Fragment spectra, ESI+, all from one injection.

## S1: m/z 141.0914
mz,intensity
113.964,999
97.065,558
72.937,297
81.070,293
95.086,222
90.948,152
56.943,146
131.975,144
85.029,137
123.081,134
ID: The ion is C8H13O2+. Much of the strong signal is not assigned to this ion. Retention time: 1.4 min.

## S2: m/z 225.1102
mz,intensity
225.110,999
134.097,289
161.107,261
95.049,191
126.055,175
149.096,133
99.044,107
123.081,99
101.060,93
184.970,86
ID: Fragments with one fitting formula: 161.107 C10H13N2+, 134.097 C9H12N+, 101.060 C5H9O2+, 99.044 C5H7O2+. Retention time: 1.4 min.

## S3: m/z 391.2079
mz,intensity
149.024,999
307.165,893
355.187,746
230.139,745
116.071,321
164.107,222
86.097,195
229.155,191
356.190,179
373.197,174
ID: C17H31N2O8+; most likely C17H30N2O8 as [M+H]+. No structure assigned. Likely class: Carboxylic acids and derivatives. This scan alone may not settle the call. Retention time: 1.4 min.
Possible structures for C17H30N2O8 [M+H]+ (probability): 13% CC(C)CC(NCC(=O)C(O)C(O)C(O)CO)C(=O)N1CCCC1C(=O)O (in silico) | 87% none of these
Peak assignments: 86.097 C5H12N+ | 116.071 C5H10NO2+ | 149.024 C8H5O3+ | 164.107 C10H14NO+ | 229.155 C11H21N2O3+ | 230.139 C11H20NO4+ | 307.165 C16H23N2O4+ loss of CH8O4 | 355.187 C17H27N2O6+ loss of 2 H2O | 373.197 C17H29N2O7+ loss of H2O

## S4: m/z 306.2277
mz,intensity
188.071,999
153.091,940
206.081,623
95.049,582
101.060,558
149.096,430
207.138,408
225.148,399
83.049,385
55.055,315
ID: Ion formula probably C15H32NO5+. This scan alone may not settle the call. Retention time: 1.5 min.
Peak assignments: 55.055 C4H7+ | 83.049 C5H7O+ | 95.049 C6H7O+ | 101.060 C5H9O2+ | 149.096 C10H13O+ | 153.091 C9H13O2+ | 207.138 C13H19O2+ loss of C2H13NO3 | 225.148 C13H21O3+ loss of C2H11NO2

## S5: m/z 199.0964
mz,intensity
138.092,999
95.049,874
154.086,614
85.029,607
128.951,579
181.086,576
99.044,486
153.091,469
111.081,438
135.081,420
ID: Mass differences fit H2O to 181.086, CH2O2 to 153.091, CH2O2 + H2O to 135.081. Fragments with one fitting formula: 154.086 C8H12NO2+, 138.092 C8H12NO+, 135.081 C9H11O+, 111.081 C7H11O+, 99.044 C5H7O2+, 95.049 C6H7O+, 85.029 C4H5O2+. Retention time: 1.5 min.

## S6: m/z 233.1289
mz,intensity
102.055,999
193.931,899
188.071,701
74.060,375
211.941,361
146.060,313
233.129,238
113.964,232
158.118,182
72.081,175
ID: Likely 2-(dimethylamino)-3-(1H-indol-3-yl)propanoic acid, CN(C)C(Cc1c[nH]c2ccccc12)C(=O)O (C13H16N2O2, [M+H]+). Retention time: 1.5 min.
Possible structures for C13H16N2O2 [M+H]+ (probability): 71% 2-(dimethylamino)-3-(1H-indol-3-yl)propanoic acid, CN(C)C(Cc1c[nH]c2ccccc12)C(=O)O | 29% none of these
Peak assignments: 72.081 C4H10N+ | 74.060 C3H8NO+ | 102.055 C4H8NO2+ (*C(C(=O)O)N(C)C) | 146.060 C9H8NO+ loss of C4H9NO | 188.071 C11H10NO2+ loss of C2H7N | 233.129 C13H17N2O2+ precursor

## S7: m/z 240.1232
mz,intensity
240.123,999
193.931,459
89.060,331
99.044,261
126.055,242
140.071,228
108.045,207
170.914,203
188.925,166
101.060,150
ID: Ion formula probably C12H18NO4+. Retention time: 1.5 min.
Peak assignments: 89.060 C4H9O2+ | 99.044 C5H7O2+ | 101.060 C5H9O2+ | 108.045 C6H6NO+ | 126.055 C6H8NO2+ | 140.071 C7H10NO2+ | 240.123 C12H18NO4+ precursor

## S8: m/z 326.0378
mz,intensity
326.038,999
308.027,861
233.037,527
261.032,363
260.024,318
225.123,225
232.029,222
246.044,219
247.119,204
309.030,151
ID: Likely Urothion, CSc1c(C(O)CO)sc2nc3nc(N)[nH]c(=O)c3nc12 (C11H11N5O3S2, [M+H]+). Retention time: 1.5 min.
Possible structures for C11H11N5O3S2 [M+H]+ (probability): 70% Urothion, CSc1c(C(O)CO)sc2nc3nc(N)[nH]c(=O)c3nc12 | 30% none of these
Peak assignments: 232.029 C9H6N5OS+ loss of C2H6O2S | 233.037 C9H7N5OS+• | 246.044 C10H8N5OS+ loss of CH4O2S | 260.024 C10H6N5O2S+ loss of CH6OS | 261.032 C10H7N5O2S+• | 308.027 C11H10N5O2S2+ loss of H2O | 326.038 C11H12N5O3S2+ precursor

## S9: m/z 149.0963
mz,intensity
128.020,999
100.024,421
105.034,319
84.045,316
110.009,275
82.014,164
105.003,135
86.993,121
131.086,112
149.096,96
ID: Ion formula probably C10H13O+. Much of the strong signal is not assigned to this ion. Retention time: 1.5 min.

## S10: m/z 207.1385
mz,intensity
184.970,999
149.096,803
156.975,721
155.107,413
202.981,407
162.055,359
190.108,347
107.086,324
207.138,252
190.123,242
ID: Ion formula probably C13H19O2+. Retention time: 1.5 min.
Possible structures for C13H18O2 [M+H]+ (probability): 10% CC1=CCC2(O1)C(C)=CC(=O)CC2(C)C | 90% none of these
Peak assignments: 107.086 C8H11+ | 149.096 C10H13O+ loss of C3H6O | 155.107 C9H15O2+ loss of C4H4 | 207.138 C13H19O2+ precursor

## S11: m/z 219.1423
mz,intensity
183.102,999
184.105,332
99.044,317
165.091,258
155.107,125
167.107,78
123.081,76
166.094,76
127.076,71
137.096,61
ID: C10H20NO4+; most likely C10H16O4 as [M+NH4]+. No structure assigned. What was isolated is the M+1 isotope of that ion. Retention time: 1.5 min.

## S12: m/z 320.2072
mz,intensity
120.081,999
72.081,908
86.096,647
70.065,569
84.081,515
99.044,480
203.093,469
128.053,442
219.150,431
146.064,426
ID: Ion formula probably C15H30NO6+. Retention time: 1.5 min.
Peak assignments: 70.065 C4H8N+ | 72.081 C4H10N+ | 84.081 C5H10N+ | 86.096 C5H12N+ | 99.044 C5H7O2+ | 120.081 C8H10N+

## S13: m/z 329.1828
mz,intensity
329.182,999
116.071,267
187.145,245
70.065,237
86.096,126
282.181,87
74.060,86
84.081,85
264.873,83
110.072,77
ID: C14H25N4O5+; most likely C14H24N4O5 as [M+H]+. No structure assigned. This scan alone may not settle the call. Retention time: 1.5 min.
Peak assignments: 70.065 C4H8N+ | 74.060 C3H8NO+ | 84.081 C5H10N+ | 86.096 C5H12N+ | 110.072 C5H8N3+ | 116.071 C5H10NO2+ | 187.145 C9H19N2O2+ | 329.182 C14H25N4O5+ precursor

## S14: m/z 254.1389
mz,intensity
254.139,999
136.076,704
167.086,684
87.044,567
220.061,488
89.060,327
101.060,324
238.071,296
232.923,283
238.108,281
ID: Ion formula probably C13H20NO4+. Retention time: 1.5 min.
Possible structures for C13H19NO4 [M+H]+ (probability): 31% 9-Angeloylretronecine N-oxide, CC=C(C)C(=O)OCC1=CC[N+]2([O-])CCC(O)C12 | 8% CC(C)=CC(=O)OCC1=CC[N+]2([O-])CCC(O)C12 | 61% none of these
Peak assignments: 87.044 C4H7O2+ | 89.060 C4H9O2+ | 101.060 C5H9O2+ | 136.076 C8H10NO+ | 238.108 C12H16NO4+ loss of CH4 | 254.139 C13H20NO4+ precursor

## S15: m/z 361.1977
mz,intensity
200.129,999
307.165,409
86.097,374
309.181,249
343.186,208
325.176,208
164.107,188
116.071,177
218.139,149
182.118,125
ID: C16H29N2O7+; most likely C16H28N2O7 as [M+H]+. No structure assigned. Retention time: 1.5 min.
Peak assignments: 86.097 C5H12N+ | 116.071 C5H10NO2+ | 164.107 C10H14NO+ | 182.118 C10H16NO2+ | 200.129 C10H18NO3+ | 218.139 C10H20NO4+ | 307.165 C16H23N2O4+ loss of 3 H2O | 325.176 C16H25N2O5+ loss of 2 H2O | 343.186 C16H27N2O6+ loss of H2O

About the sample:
Source: Homo sapiens
Mass spectrometer: Q Exactive
Study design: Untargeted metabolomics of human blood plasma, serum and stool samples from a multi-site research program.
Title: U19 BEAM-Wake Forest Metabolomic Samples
